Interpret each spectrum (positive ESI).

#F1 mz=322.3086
picco 55.017 int. 17 C3H3O+
picco 55.054 int. 100 C4H7+
picco 57.031 int. 14
picco 57.068 int. 31
picco 67.054 int. 40 C5H7+
picco 69.034 int. 9 C4H5O+
picco 69.070 int. 65 C5H9+
picco 71.085 int. 35 C5H11+
picco 72.044 int. 7 C3H6NO+
picco 72.089 int. 14
picco 79.056 int. 12
picco 81.069 int. 44 C6H9+
picco 82.062 int. 10
picco 83.085 int. 6 C6H11+
picco 84.088 int. 7
picco 86.060 int. 22 C4H8NO+
picco 88.108 int. 25
picco 91.055 int. 16 C7H7+
picco 93.068 int. 11 C7H9+
picco 95.083 int. 24
picco 97.100 int. 10 C7H13+
picco 107.072 int. 16
picco 107.084 int. 7
picco 109.098 int. 16
picco 110.069 int. 10
picco 112.072 int. 7
picco 113.099 int. 6
picco 123.008 int. 6
picco 136.059 int. 6
picco 144.093 int. 9
picco 146.101 int. 8
picco 175.111 int. 9
picco 178.061 int. 8
picco 223.141 int. 7
picco 266.125 int. 5
picco 266.158 int. 6
Annotation: Ion formula probably C21H40NO+. Estimated probability 0.62. Elutes at 3.6 min.

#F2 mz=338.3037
picco 53.038 int. 12 C4H5+
picco 55.017 int. 26 C3H3O+
picco 55.054 int. 50 C4H7+
picco 56.022 int. 10
picco 57.032 int. 19
picco 57.070 int. 20 C4H9+
picco 67.054 int. 13 C5H7+
picco 69.070 int. 17 C5H9+
picco 71.084 int. 54 C5H11+
picco 72.087 int. 15
picco 73.029 int. 4 C3H5O2+
picco 79.052 int. 10
picco 81.067 int. 12
picco 83.051 int. 3
picco 83.086 int. 9 C6H11+
picco 86.064 int. 3
picco 86.097 int. 5 C5H12N+
picco 87.060 int. 5
picco 88.036 int. 4
picco 88.111 int. 100 C5H14N+
picco 89.114 int. 5
picco 93.034 int. 12 C6H5O+
picco 93.068 int. 10
picco 95.082 int. 15
picco 99.041 int. 12
picco 107.084 int. 4
picco 110.093 int. 5
picco 121.060 int. 4
picco 125.094 int. 15 C8H13O+
picco 131.090 int. 9
picco 142.125 int. 4
picco 155.103 int. 8
picco 172.808 int. 5
picco 233.129 int. 9
picco 243.186 int. 5
picco 252.142 int. 3
Annotation: Ion C21H40NO2+, likely [M+H]+ of C21H39NO2; structure open. Estimated probability 0.71. Elutes at 3.7 min.

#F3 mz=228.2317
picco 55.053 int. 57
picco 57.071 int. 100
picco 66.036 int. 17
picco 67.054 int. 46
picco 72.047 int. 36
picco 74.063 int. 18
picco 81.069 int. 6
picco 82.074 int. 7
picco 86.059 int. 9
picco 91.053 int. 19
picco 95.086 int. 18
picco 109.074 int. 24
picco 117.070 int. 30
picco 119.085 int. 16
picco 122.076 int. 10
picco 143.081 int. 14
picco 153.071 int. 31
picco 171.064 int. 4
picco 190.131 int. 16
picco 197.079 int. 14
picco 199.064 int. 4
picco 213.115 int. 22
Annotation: Composition C14H30NO+; not identified further. Elutes at 3.7 min.

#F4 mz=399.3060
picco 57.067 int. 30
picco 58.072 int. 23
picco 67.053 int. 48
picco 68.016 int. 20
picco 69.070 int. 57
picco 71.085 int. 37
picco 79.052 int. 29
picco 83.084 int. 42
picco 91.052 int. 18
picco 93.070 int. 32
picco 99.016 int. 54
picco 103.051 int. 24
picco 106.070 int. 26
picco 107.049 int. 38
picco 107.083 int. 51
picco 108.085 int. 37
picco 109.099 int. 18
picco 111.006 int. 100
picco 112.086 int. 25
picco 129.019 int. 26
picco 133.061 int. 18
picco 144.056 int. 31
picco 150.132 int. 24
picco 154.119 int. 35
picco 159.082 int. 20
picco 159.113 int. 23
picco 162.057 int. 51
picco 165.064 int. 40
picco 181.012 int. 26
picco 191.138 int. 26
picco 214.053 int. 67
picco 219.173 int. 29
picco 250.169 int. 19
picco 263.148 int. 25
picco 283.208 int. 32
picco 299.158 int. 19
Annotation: Fragments with one fitting formula: 93.070 C7H9+, 83.084 C6H11+, 71.085 C5H11+, 69.070 C5H9+. Elutes at 3.7 min.

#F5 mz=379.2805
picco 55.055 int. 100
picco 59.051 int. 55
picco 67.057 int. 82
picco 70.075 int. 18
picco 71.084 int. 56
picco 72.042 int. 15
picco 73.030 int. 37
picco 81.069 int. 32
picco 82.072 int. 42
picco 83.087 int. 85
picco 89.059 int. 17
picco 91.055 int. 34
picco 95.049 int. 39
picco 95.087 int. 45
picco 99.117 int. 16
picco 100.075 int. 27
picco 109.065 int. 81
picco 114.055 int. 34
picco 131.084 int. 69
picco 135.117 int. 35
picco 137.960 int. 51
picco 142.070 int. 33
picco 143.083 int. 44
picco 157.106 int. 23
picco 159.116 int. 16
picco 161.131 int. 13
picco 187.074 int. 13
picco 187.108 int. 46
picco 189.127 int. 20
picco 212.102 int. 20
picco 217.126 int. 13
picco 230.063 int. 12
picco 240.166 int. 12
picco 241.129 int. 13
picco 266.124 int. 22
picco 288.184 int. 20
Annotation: Fragments with one fitting formula: 135.117 C10H15+, 114.055 C5H8NO2+, 99.117 C7H15+, 95.087 C7H11+, 91.055 C7H7+, 89.059 C4H9O2+, 83.087 C6H11+, 71.084 C5H11+, 55.055 C4H7+. Elutes at 3.8 min.

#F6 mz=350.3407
picco 55.055 int. 100 C4H7+
picco 56.058 int. 8
picco 57.071 int. 33 C4H9+
picco 60.045 int. 4
picco 67.054 int. 30 C5H7+
picco 69.070 int. 61 C5H9+
picco 71.086 int. 82 C5H11+
picco 72.046 int. 6 C3H6NO+
picco 74.094 int. 7
picco 81.071 int. 15
picco 82.064 int. 3
picco 83.086 int. 31 C6H11+
picco 85.104 int. 7
picco 86.060 int. 5 C4H8NO+
picco 86.098 int. 3
picco 88.113 int. 34 C5H14N+
picco 90.119 int. 3
picco 93.071 int. 4 C7H9+
picco 95.088 int. 18
picco 97.062 int. 4
picco 97.100 int. 6 C7H13+
picco 98.060 int. 3
picco 107.089 int. 10
picco 109.064 int. 6 C7H9O+
picco 109.101 int. 16 C8H13+
picco 111.123 int. 11
picco 112.077 int. 4
picco 112.089 int. 4
picco 115.136 int. 2
picco 121.099 int. 9
picco 133.103 int. 4
picco 156.141 int. 5
picco 161.137 int. 4
picco 199.187 int. 3
picco 239.835 int. 7
picco 262.252 int. 3
Annotation: Likely amylamine-C18:2, CCCCCC=CCC=CCCCCCCCC(=O)NCCCCC or a close isomer (C23H43NO, [M+H]+). Estimated probability 0.80. Elutes at 3.8 min.
Possible structures for C23H43NO [M+H]+ (probability): amylamine-C18:2, CCCCCC=CCC=CCCCCCCCC(=O)NCCCCC (0.33); something else (0.67)

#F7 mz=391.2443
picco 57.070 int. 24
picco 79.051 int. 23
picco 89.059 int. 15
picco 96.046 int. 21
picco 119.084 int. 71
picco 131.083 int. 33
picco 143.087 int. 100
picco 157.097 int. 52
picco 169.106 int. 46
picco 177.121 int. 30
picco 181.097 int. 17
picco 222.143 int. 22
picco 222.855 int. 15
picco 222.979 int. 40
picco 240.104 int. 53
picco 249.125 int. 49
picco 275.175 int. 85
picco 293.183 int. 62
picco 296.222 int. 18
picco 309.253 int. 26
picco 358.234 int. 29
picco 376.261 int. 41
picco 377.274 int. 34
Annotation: Fragments with one fitting formula: 89.059 C4H9O2+, 57.070 C4H9+. Elutes at 3.9 min.

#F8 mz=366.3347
picco 53.041 int. 4
picco 55.019 int. 25 C3H3O+
picco 55.055 int. 40 C4H7+
picco 57.034 int. 8 C3H5O+
picco 57.071 int. 35 C4H9+
picco 67.057 int. 7
picco 69.070 int. 16 C5H9+
picco 70.071 int. 8
picco 71.086 int. 48 C5H11+
picco 81.071 int. 21 C6H9+
picco 83.051 int. 10
picco 83.085 int. 11 C6H11+
picco 85.102 int. 9 C6H13+
picco 88.113 int. 100 C5H14N+
picco 89.059 int. 3
picco 89.116 int. 15
picco 91.056 int. 6 C7H7+
picco 93.068 int. 3
picco 95.086 int. 23 C7H11+
picco 97.065 int. 5 C6H9O+
picco 105.071 int. 3
picco 107.085 int. 12 C8H11+
picco 109.099 int. 4
picco 110.103 int. 3
picco 111.080 int. 5 C7H11O+
picco 114.089 int. 7
picco 117.072 int. 4
picco 121.103 int. 7
picco 131.080 int. 3
picco 132.087 int. 5
picco 133.104 int. 3
picco 135.115 int. 6
picco 145.103 int. 3
picco 159.116 int. 5 C12H15+
picco 197.093 int. 3
picco 293.223 int. 3
Annotation: Ion C23H44NO2+, likely [M+H]+ of C23H43NO2; structure open. Estimated probability 0.80. Elutes at 4.0 min.
Possible structures for C23H43NO2 [M+H]+ (probability): N-pentyl-11-[(2S,3R)-3-pentyloxiran-2-yl]undec-9-enamide, CCCCCNC(=O)CCCCCCCC=CCC1OC1CCCCC (0.23); something else (0.77)

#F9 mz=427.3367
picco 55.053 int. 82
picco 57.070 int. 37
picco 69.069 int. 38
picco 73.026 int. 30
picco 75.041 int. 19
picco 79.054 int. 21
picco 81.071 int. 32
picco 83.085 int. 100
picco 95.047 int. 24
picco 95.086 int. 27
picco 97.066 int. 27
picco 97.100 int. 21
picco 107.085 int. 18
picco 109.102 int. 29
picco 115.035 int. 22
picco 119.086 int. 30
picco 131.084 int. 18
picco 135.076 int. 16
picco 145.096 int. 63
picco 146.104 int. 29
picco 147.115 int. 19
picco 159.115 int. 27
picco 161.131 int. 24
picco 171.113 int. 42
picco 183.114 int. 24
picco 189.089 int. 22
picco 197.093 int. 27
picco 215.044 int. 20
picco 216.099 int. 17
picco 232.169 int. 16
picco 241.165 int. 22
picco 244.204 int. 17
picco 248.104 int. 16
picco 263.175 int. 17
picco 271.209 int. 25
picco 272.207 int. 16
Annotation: Fragments with one fitting formula: 119.086 C9H11+, 109.102 C8H13+, 97.100 C7H13+, 97.066 C6H9O+, 95.086 C7H11+, 83.085 C6H11+, 81.071 C6H9+, 79.054 C6H7+, 69.069 C5H9+, 57.070 C4H9+, 55.053 C4H7+. Elutes at 4.0 min.

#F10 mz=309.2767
picco 53.038 int. 8 C4H5+
picco 55.017 int. 9 C3H3O+
picco 55.054 int. 100 C4H7+
picco 57.068 int. 43
picco 59.049 int. 12 C3H7O+
picco 60.082 int. 4
picco 67.054 int. 77 C5H7+
picco 68.056 int. 12
picco 69.071 int. 67 C5H9+
picco 70.072 int. 13
picco 71.082 int. 9
picco 79.055 int. 24 C6H7+
picco 81.069 int. 52 C6H9+
picco 82.069 int. 3
picco 83.083 int. 38
picco 91.054 int. 24 C7H7+
picco 93.069 int. 12 C7H9+
picco 95.084 int. 48 C7H11+
picco 97.068 int. 5
picco 105.069 int. 15 C8H9+
picco 105.108 int. 4
picco 107.049 int. 6 C7H7O+
picco 107.092 int. 7
picco 109.064 int. 7 C7H9O+
picco 109.103 int. 13
picco 110.100 int. 3
picco 111.078 int. 4
picco 115.057 int. 5
picco 117.071 int. 8 C9H9+ (loss of C11H28O2)
picco 119.083 int. 37
picco 129.092 int. 4
picco 138.094 int. 10
picco 145.102 int. 6 C11H13+ (loss of C9H24O2)
picco 193.098 int. 8
picco 193.161 int. 8
picco 278.211 int. 8
Annotation: Composition C20H37O2+; not identified further. This scan alone may not settle the call. Estimated probability 0.96. Elutes at 4.0 min.

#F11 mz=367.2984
picco 53.039 int. 5 C4H5+
picco 55.018 int. 7 C3H3O+
picco 55.054 int. 100 C4H7+
picco 57.070 int. 13 C4H9+
picco 59.076 int. 9
picco 69.069 int. 16 C5H9+
picco 70.072 int. 4
picco 71.086 int. 10 C5H11+
picco 81.069 int. 16 C6H9+
picco 82.071 int. 9
picco 83.083 int. 12
picco 93.068 int. 7
picco 95.085 int. 15 C7H11+
picco 97.101 int. 19 C7H13+
picco 105.068 int. 5
picco 107.049 int. 5 C7H7O+
picco 107.083 int. 8
picco 112.986 int. 6
picco 117.068 int. 4 C9H9+
picco 121.097 int. 6
picco 124.116 int. 5
picco 129.071 int. 5 C10H9+
picco 131.084 int. 10 C10H11+
picco 132.090 int. 5
picco 133.060 int. 4
picco 143.082 int. 13
picco 145.102 int. 6 C11H13+
picco 146.110 int. 5
picco 147.077 int. 8
picco 155.079 int. 5
picco 157.098 int. 5
picco 159.114 int. 14
picco 175.112 int. 7 C12H15O+ (loss of C14H24)
picco 183.113 int. 9
picco 211.140 int. 8
picco 254.124 int. 4
Annotation: Ion formula probably C26H39O+. This ion alone may not settle the call. Estimated probability 0.82. Elutes at 4.2 min.

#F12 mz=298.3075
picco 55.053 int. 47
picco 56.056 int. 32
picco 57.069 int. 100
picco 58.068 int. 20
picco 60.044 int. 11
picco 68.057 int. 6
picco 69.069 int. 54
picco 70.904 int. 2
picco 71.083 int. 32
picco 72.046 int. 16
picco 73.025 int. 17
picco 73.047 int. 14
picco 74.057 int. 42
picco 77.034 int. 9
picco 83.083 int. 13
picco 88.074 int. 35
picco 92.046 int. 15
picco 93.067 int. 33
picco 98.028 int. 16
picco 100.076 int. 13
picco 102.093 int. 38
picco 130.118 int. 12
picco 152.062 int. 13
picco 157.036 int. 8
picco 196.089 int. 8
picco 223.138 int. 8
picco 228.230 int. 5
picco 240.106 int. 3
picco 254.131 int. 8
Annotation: Ion C19H40NO+, likely [M+H]+ of C19H39NO; structure open. Elutes at 4.2 min.

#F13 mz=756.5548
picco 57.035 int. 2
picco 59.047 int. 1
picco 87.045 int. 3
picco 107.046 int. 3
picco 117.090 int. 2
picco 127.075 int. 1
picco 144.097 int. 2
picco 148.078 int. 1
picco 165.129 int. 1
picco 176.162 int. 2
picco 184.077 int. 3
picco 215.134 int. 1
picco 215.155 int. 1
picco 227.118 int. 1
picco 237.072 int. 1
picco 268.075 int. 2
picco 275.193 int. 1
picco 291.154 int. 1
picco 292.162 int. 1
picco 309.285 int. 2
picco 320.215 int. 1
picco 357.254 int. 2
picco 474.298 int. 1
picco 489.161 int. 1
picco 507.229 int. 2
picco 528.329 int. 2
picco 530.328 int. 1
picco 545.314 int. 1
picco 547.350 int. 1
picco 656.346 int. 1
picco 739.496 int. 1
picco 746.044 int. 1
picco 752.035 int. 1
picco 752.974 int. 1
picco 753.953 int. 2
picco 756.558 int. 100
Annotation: Fragments with one fitting formula: 87.045 C4H7O2+. Elutes at 4.3 min.

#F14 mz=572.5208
picco 55.054 int. 10 C4H7+
picco 58.065 int. 5 C3H8N+
picco 60.043 int. 100 C2H6NO+
picco 69.068 int. 5
picco 70.066 int. 6 C4H8N+
picco 71.085 int. 6 C5H11+
picco 72.045 int. 9 C3H6NO+
picco 74.060 int. 7 C3H8NO+
picco 77.036 int. 5
picco 81.068 int. 16
picco 82.072 int. 7
picco 83.083 int. 24
picco 93.070 int. 13 C7H9+
picco 97.099 int. 7
picco 97.109 int. 5
picco 109.099 int. 13
picco 111.112 int. 6
picco 121.099 int. 10
picco 125.099 int. 5
picco 150.130 int. 9
picco 178.120 int. 8
picco 205.080 int. 9
picco 224.234 int. 11
picco 236.236 int. 37 C16H30N+
picco 247.131 int. 4
picco 250.259 int. 5
picco 254.247 int. 17 C16H32NO+
picco 255.251 int. 9
picco 264.271 int. 13 C18H34N+
picco 265.269 int. 8
picco 267.142 int. 5
picco 272.256 int. 15 C16H34NO2+
picco 282.271 int. 5
picco 282.297 int. 4
picco 290.283 int. 4 C20H36N+
picco 556.520 int. 6
Annotation: Ion formula probably C34H70NO5+. Estimated probability 0.61. Elutes at 4.4 min.

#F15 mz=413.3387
picco 57.071 int. 23 C4H9+
picco 67.055 int. 18 C5H7+
picco 69.071 int. 100 C5H9+
picco 70.073 int. 14
picco 79.056 int. 48
picco 81.070 int. 47 C6H9+
picco 83.049 int. 11 C5H7O+
picco 83.087 int. 23 C6H11+
picco 91.057 int. 16
picco 93.071 int. 23
picco 95.086 int. 28 C7H11+
picco 99.090 int. 11
picco 105.070 int. 13 C8H9+
picco 107.086 int. 16 C8H11+
picco 109.064 int. 13 C7H9O+
picco 129.070 int. 17 C10H9+
picco 131.088 int. 13
picco 133.099 int. 26
picco 139.087 int. 11
picco 143.092 int. 11
picco 145.103 int. 16
picco 147.120 int. 16
picco 155.090 int. 11
picco 157.100 int. 23 C12H13+
picco 159.077 int. 24
picco 159.118 int. 35 C12H15+
picco 161.094 int. 16
picco 161.131 int. 14 C12H17+
picco 163.108 int. 12
picco 173.093 int. 16
picco 173.138 int. 14
picco 175.113 int. 33 C12H15O+
picco 188.110 int. 18
picco 200.152 int. 12
picco 239.182 int. 12
picco 411.255 int. 15
Annotation: Ion formula probably C28H45O2+. Likely class: Steroids and steroid derivatives. Estimated probability 0.87. Elutes at 4.4 min.
Possible structures for C28H44O2 [M+H]+ (probability): 1alpha-hydroxyvitamin D2, C=C1C(=CC=C2CCCC3(C)C2CCC3C(C)C=CC(C)C(C)C)CC(O)CC1O (0.48); zymosterol intermediate 1b, CC(C)=CCCC(C)C1CCC2C3=C(CCC21C)C1(C)CCC(O)C(C=O)C1CC3 (0.09); 3beta-hydroxyergosta-8,24(28)-dien-7-one, C=C(CCC(C)C1CCC2C3=C(CCC21C)C1(C)CCC(O)CC1CC3=O)C(C)C (0.04); something else (0.39)

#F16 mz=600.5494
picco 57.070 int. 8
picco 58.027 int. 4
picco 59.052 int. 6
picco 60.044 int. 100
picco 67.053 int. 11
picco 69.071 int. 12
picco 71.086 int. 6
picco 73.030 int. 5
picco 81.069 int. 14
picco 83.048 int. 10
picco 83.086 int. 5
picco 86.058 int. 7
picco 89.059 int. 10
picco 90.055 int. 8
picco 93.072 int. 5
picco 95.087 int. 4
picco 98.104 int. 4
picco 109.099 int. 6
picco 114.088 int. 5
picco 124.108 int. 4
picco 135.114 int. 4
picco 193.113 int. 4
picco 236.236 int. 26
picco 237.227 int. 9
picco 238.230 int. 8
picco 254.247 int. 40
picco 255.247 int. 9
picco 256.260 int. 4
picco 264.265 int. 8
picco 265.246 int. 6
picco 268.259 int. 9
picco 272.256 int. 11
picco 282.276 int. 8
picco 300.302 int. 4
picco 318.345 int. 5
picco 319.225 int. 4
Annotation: Fragments with one fitting formula: 90.055 C3H8NO2+, 89.059 C4H9O2+, 83.086 C6H11+, 71.086 C5H11+, 69.071 C5H9+, 60.044 C2H6NO+, 57.070 C4H9+. Ranked ion formulas (unconfirmed): C36H74NO5+, score 0.25. Elutes at 4.6 min.

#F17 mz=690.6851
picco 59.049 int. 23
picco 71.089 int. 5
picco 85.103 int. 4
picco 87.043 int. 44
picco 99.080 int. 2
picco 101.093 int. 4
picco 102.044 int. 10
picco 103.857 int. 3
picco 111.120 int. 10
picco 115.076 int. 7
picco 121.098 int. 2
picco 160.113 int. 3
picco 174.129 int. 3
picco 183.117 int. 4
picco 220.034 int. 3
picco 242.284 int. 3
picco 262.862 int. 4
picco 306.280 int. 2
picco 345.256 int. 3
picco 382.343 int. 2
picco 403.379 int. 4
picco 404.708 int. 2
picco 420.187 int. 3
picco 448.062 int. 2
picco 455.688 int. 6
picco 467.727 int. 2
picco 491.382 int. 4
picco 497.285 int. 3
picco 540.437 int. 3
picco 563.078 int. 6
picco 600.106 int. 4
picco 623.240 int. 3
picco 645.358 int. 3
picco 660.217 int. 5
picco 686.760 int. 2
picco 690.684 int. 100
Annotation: Fragments with one fitting formula: 87.043 C4H7O2+, 59.049 C3H7O+. Elutes at 5.6 min.

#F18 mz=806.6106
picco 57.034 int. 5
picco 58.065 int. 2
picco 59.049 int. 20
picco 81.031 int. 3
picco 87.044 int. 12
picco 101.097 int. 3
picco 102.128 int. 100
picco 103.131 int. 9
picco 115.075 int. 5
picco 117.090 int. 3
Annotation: Fragments with one fitting formula: 102.128 C6H16N+, 87.044 C4H7O2+, 59.049 C3H7O+, 57.034 C3H5O+. Elutes at 5.6 min.

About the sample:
Study organism: Marine sponges, algae and tunicates
Study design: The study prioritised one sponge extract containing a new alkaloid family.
Sample metadata: extract: n-BuOH partition of EtOH extract; method: UPLC-QTOF MS/MS, Agilent 6545; material: marine sponge n-BuOH extract
Title: Marine Specimens Lab
